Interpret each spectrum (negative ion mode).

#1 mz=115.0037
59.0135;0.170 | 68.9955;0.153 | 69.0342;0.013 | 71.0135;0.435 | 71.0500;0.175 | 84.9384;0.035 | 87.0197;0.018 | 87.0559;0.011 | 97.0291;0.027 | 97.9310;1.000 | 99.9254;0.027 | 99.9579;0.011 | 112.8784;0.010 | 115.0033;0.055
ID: Composition C4H3O4-; not identified further. The spectrum may be mixed. Elutes at 43 s. Collision energy 35.

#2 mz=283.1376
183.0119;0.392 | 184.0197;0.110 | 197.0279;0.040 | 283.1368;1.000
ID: C15H23O3S-; most likely C15H24O3S as [M-H]-. No structure assigned. The spectrum may be mixed. Elutes at 59 s. Collision energy 35.
Fragment ions: m/z 183.0119 C8H7O3S- | m/z 184.0197 C8H8O3S-• | m/z 197.0279 C9H9O3S- | m/z 283.1368 precursor

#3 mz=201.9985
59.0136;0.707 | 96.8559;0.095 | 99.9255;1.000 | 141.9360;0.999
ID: Reads as inorganic or metal-containing ion. The spectrum may be mixed. Elutes at 59 s. Collision energy 35.

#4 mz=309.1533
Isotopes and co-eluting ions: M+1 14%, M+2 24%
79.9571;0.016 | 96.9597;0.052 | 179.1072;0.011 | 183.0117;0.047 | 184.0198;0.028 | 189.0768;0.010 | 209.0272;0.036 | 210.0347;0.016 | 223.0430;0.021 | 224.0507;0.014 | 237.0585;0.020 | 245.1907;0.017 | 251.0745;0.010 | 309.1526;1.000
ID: Tentative composition C17H25O3S-. Elutes at 59 s. Collision energy 35.
Fragment ions: m/z 179.1072 C11H15O2- | m/z 183.0117 C8H7O3S- | m/z 184.0198 C8H8O3S-• | m/z 209.0272 C10H9O3S- | m/z 210.0347 C10H10O3S-• | m/z 223.0430 C11H11O3S- | m/z 224.0507 C11H12O3S-• | m/z 237.0585 C12H13O3S- | m/z 245.1907 C17H25O- | m/z 251.0745 C13H15O3S- | m/z 309.1526 precursor

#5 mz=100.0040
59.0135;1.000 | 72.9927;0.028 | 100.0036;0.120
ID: C3H2NO3-; most likely C3H3NO3 as [M-H]-. No structure assigned. Much of the strong signal is not assigned to this ion. The spectrum may be mixed. Elutes at 67 s. Collision energy 35.

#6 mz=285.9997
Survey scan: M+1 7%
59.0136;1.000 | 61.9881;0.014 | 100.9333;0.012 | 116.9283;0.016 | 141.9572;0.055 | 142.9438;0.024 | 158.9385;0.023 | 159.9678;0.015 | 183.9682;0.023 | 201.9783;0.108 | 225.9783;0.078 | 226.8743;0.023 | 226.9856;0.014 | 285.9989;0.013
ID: Small ions: 59.0136 C2H3O2-. Ranked ion formulas (unconfirmed): C5H10N3O7P2- 0.10; C6H10ClN3O6P- 0.08. Elutes at 70 s. Collision energy 35.

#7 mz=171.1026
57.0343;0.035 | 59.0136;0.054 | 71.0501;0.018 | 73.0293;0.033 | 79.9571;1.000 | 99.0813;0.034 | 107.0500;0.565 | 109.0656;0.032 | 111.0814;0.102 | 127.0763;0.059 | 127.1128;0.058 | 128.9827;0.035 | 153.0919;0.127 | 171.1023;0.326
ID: Composition C9H15O3-; not identified further. The spectrum may be mixed. Elutes at 88 s. Collision energy 35.

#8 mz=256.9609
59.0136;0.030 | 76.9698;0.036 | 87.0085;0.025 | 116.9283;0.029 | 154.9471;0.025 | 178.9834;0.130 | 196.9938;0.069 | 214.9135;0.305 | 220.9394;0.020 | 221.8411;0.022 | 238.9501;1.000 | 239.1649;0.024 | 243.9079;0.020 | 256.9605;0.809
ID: Reads as inorganic or metal-containing ion. Elutes at 107 s. Collision energy 35.

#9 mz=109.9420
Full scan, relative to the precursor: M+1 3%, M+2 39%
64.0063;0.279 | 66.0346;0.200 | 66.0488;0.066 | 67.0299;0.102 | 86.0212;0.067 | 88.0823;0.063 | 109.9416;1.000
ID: Not annotated. Elutes at 124 s. Collision energy 35.

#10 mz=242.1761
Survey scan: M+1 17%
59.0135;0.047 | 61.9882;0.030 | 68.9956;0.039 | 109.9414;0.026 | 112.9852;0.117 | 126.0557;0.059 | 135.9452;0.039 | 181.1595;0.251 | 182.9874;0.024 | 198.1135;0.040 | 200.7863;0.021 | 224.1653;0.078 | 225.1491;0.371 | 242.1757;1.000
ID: C13H24NO3-; most likely C13H25NO3 as [M-H]-. No structure assigned. Elutes at 135 s. Collision energy 35.
Structure candidates for C13H25NO3 [M-H]-, most likely first: 0.07 13-amino-13-oxotridecanoic acid, NC(=O)CCCCCCCCCCCC(=O)O (in silico) | 0.04 2-amino-4-oxotridecanoic acid, CCCCCCCCCC(=O)CC(N)C(=O)O | 0.89 not listed
Fragment ions: m/z 59.0135 C2H3O2- | m/z 126.0557 C6H8NO2- | m/z 181.1595 C12H21O- | m/z 198.1135 C10H16NO3- | m/z 224.1653 C13H22NO2- | m/z 225.1491 C13H21O3- | m/z 242.1757 precursor

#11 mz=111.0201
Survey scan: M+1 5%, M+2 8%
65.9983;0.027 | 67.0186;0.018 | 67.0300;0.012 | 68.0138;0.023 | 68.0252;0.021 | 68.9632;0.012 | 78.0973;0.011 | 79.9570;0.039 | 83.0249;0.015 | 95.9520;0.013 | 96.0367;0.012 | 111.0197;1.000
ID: C4H3N2O2-; most likely C4H4N2O2 as [M-H]-. No structure assigned. Elutes at 137 s. Collision energy 35.

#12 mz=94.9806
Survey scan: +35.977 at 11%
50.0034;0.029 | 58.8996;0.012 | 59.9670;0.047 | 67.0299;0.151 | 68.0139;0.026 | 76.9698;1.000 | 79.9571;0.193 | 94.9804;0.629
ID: Reads as inorganic or metal-containing ion. Elutes at 139 s. Collision energy 35.

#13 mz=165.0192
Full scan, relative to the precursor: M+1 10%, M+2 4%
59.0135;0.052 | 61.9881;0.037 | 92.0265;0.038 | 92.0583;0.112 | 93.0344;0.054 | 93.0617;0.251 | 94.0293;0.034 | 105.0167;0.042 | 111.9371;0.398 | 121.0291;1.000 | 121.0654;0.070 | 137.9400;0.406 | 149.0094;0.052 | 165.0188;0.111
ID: C8H5O4-; most likely C8H6O4 as [M-H]-. No structure assigned. Much of the strong signal is not assigned to this ion. Elutes at 211 s. Collision energy 35.

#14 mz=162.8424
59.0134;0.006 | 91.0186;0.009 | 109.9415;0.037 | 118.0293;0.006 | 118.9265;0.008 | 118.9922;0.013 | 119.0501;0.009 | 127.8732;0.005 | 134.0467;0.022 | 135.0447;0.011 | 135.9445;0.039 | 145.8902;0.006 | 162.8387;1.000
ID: No confident match or formula. The spectrum may be mixed. Elutes at 311 s. Collision energy 35.

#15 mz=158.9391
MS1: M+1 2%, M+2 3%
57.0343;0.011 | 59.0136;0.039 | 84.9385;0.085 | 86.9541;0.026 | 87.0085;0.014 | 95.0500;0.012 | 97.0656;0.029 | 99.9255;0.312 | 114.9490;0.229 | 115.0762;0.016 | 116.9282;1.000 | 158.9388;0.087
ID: Reads as inorganic or metal-containing ion. Elutes at 363 s. Collision energy 35.

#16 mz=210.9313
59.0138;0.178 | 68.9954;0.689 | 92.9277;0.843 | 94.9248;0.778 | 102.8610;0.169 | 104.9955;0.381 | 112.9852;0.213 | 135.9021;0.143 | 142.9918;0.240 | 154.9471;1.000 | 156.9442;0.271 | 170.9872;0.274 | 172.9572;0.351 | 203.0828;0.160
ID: Reads as inorganic or metal-containing ion. Elutes at 363 s. Collision energy 35.

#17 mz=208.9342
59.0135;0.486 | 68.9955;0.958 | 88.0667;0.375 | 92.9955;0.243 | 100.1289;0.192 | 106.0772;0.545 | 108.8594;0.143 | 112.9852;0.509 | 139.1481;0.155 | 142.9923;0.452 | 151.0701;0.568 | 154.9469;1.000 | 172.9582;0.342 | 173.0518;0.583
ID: Neutral losses: HCl to 172.9582. Elutes at 387 s. Collision energy 35.

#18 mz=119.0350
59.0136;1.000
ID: Composition C4H7O4-; not identified further. This ion alone may not settle the call. The spectrum may be mixed. Elutes at 392 s. Collision energy 35.
Fragment ions: m/z 59.0136 C2H3O2-

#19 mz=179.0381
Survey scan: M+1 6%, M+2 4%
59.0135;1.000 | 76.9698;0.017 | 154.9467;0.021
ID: Tentative composition C6H11O4S-. Elutes at 396 s. Collision energy 35.
Fragment ions: m/z 59.0135 C2H3O2-

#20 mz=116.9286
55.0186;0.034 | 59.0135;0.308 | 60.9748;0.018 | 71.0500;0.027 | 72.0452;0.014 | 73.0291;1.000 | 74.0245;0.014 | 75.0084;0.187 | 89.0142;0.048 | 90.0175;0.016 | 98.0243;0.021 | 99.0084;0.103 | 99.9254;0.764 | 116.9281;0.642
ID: Not annotated. The spectrum may be mixed. Elutes at 409 s. Collision energy 35.

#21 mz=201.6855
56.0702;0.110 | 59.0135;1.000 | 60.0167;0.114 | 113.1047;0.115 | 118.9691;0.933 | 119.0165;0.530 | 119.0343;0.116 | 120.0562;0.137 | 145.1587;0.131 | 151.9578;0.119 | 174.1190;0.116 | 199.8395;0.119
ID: Not annotated. The spectrum may be mixed. Elutes at 419 s. Collision energy 35.

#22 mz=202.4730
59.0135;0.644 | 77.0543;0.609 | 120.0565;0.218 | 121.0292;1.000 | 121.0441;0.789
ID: Reads as multiply charged ion. This ion alone may not settle the call. Elutes at 420 s. Collision energy 35.

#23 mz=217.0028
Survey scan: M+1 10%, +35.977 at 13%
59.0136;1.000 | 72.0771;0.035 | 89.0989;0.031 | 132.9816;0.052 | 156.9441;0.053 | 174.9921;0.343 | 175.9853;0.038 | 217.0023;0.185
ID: Neutral losses: C2H2O to 174.9921. Small ions: 59.0136 C2H3O2-. Elutes at 447 s. Collision energy 35.

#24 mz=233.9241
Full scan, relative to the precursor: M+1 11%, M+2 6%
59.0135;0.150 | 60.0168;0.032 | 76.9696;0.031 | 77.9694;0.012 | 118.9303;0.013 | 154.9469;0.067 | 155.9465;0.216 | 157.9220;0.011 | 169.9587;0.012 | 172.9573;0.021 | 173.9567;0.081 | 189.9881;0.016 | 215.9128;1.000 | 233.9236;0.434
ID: Reads as inorganic or metal-containing ion. Elutes at 466 s. Collision energy 35.

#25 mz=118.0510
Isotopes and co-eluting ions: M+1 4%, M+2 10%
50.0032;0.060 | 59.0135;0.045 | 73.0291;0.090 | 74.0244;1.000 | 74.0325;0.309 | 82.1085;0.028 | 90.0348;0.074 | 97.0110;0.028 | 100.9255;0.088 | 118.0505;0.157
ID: Likely threonine, CC(O)C(N)C(=O)O (C4H9NO3, [M-H]-). Elutes at 470 s. Collision energy 35.
Structure candidates for C4H9NO3 [M-H]-, most likely first: 0.77 threonine, CC(O)C(N)C(=O)O | 0.23 not listed
Fragment ions: m/z 50.0032 C3N- | m/z 59.0135 C2H3O2- acetate or sugar cross-ring ion | m/z 73.0291 C3H5O2- | m/z 74.0244 C2H4NO2- glycinate | m/z 118.0505 precursor

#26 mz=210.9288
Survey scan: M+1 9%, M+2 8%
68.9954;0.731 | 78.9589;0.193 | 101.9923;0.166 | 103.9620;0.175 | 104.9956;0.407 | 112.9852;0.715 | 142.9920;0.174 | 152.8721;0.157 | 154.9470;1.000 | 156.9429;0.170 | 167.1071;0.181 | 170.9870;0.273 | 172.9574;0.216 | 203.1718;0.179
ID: Reads as inorganic or metal-containing ion. Elutes at 483 s. Collision energy 35.

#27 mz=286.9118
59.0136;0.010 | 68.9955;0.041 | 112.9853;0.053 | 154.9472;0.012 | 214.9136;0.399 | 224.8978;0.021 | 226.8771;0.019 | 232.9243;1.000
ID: Reads as inorganic or metal-containing ion. Elutes at 492 s. Collision energy 35.

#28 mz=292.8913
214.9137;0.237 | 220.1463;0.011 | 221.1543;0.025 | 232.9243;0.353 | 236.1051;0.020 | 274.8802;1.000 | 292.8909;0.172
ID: Reads as inorganic or metal-containing ion. Elutes at 495 s. Collision energy 35.

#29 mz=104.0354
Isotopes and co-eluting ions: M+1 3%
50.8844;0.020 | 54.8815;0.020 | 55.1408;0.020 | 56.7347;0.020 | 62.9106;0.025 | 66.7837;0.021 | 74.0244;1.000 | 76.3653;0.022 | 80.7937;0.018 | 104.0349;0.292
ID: C3H6NO3-; most likely C3H7NO3 as [M-H]-. No structure assigned. A better scan would help confirm this. Elutes at 501 s. Collision energy 35.
Structure candidates for C3H7NO3 [M-H]-, most likely first: 0.37 SERINE, NC(CO)C(=O)O | 0.63 not listed
Fragment ions: m/z 74.0244 C2H4NO2- | m/z 104.0349 precursor

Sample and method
Organism: Homo sapiens
Acquired on: Thermo Orbitrap Fusion Lumos Tribrid
Study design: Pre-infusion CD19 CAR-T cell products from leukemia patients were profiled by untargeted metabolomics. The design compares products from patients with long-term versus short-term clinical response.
Run details: method: HILIC negative mode; clinical group: leukemia; material: pre-infusion CD19 CAR-T cells; outcome: Short term responders; sample source: CAR-T cells
Study: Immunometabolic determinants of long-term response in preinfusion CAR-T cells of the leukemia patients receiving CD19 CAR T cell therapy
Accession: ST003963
